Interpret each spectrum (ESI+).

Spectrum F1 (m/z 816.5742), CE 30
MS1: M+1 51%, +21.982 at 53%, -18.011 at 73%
strong (>30%): 184.0733 [C5H15NO4P+]
weak (<5%): 86.0963
Best ion formula, uncertain: C44H83NO10P+. Likely class: Glycerophospholipids. Elutes at 6.1 min.

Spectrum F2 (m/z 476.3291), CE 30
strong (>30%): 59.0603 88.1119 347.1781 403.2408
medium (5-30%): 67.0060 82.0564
Best ion formula, uncertain: C28H47NO3P+. A better scan would help confirm this. The spectrum may be mixed. Elutes at 6.1 min.

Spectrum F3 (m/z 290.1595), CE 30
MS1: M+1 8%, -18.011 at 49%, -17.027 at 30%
strong (>30%): 127.0749 [C7H11O2+] 169.0851 [C9H13O3+]
medium (5-30%): 68.9699 150.8266 167.1061 [C10H15O2+] 245.1648 255.1241 255.1593
Likely formula C13H20O6 ([M+NH4]+, ion C13H24NO6+). A better scan would help confirm this. Elutes at 6.1 min.

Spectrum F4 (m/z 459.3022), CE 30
strong (>30%): 59.0602 291.1134 [C16H20O3P+] 347.1754 [C20H28O3P+]
medium (5-30%): 88.1126 197.0779 317.2171 363.7591
Best ion formula, uncertain: C28H44O3P+. A better scan would help confirm this. The spectrum may be mixed. Elutes at 6.1 min.

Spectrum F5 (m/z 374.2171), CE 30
strong (>30%): 74.0961 [C4H12N+] 87.0430 [C4H7O2+] 88.1122 [C5H14N+] 290.7623
Best ion formula, uncertain: C18H32NO7+. A better scan would help confirm this. The spectrum may be mixed. Elutes at 6.1 min.

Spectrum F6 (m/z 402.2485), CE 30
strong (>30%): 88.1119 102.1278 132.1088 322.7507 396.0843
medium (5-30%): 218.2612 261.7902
Best ion formula, uncertain: C20H36NO7+. Another ion of the same compound would help confirm this. Some main peaks are unassigned, so the spectrum may be mixed. The spectrum may be mixed. Elutes at 6.1 min.

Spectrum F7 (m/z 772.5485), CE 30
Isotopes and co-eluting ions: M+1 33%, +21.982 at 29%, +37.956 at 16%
strong (>30%): 184.0730 [C5H15NO4P+]
medium (5-30%): 86.0966 [C5H12N+] 146.9817 589.4214 [C32H62O7P+] 713.4189 772.5377
weak (<5%): 95.0856 309.8409 402.8259 611.2692
Likely the lipid PC 34:3;O (C42H78NO9P, [M+H]+). Elutes at 6.1 min.

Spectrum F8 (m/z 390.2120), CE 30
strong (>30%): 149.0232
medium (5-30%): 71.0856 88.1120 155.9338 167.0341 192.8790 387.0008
Fragments with one fitting formula: 88.1120 C5H14N+, 71.0856 C5H11+. No formula scored well. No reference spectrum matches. The spectrum may be mixed. Elutes at 6.1 min.

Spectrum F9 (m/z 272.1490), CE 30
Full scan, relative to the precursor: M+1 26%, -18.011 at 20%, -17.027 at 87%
strong (>30%): 64.8847 111.0439 [C6H7O2+] 167.1066 [C10H15O2+] 209.1184 237.1118 [C13H17O4+]
Best ion formula, uncertain: C13H22NO5+. Elutes at 6.1 min.

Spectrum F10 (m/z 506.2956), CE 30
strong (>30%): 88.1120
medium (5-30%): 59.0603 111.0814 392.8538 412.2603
Fragments with one fitting formula: 88.1120 C5H14N+, 59.0603 C2H7N2+. No formula scored well. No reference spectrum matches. The spectrum may be mixed. Elutes at 6.1 min.

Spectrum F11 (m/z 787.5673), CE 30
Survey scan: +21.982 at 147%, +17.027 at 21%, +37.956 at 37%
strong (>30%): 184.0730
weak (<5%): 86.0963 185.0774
Best ion formula, uncertain: C43H81NO9P+. Elutes at 6.1 min.

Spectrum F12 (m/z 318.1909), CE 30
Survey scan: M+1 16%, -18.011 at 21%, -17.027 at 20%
strong (>30%): 97.0644 [C6H9O+] 99.0441 [C5H7O2+] 101.0602 [C5H9O2+]
medium (5-30%): 105.8921 115.0743 [C6H11O2+] 123.0810 [C8H11O+]
Likely formula C15H24O6 ([M+NH4]+, ion C15H28NO6+). Elutes at 6.2 min.

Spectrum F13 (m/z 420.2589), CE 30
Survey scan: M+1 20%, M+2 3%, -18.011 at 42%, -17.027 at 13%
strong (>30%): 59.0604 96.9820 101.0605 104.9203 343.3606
Best ion formula, uncertain: C20H38NO8+. A better scan would help confirm this. Some main peaks are unassigned, so the spectrum may be mixed. Elutes at 6.2 min.

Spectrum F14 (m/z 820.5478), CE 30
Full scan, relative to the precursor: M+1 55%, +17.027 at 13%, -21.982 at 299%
strong (>30%): 184.0731 [C5H15NO4P+]
medium (5-30%): 637.4800 761.4778
weak (<5%): 86.0964 [C5H12N+] 185.0767 638.4843 820.5462 [C46H79NO9P+ (precursor)]
Likely the lipid PC 38:7;O (C46H78NO9P, [M+H]+). Elutes at 6.2 min.

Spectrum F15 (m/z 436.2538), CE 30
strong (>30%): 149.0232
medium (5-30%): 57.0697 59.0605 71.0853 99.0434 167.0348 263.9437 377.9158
Fragments with one fitting formula: 99.0434 C5H7O2+, 71.0853 C5H11+, 59.0605 C2H7N2+, 57.0697 C4H9+. No formula scored well. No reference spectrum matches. The spectrum may be mixed. Elutes at 6.2 min.

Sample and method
Acquired on: Thermo Orbitrap ID-X Tribrid
Run type: pooled QC
Method: positive mode lipidomics, C18
Sample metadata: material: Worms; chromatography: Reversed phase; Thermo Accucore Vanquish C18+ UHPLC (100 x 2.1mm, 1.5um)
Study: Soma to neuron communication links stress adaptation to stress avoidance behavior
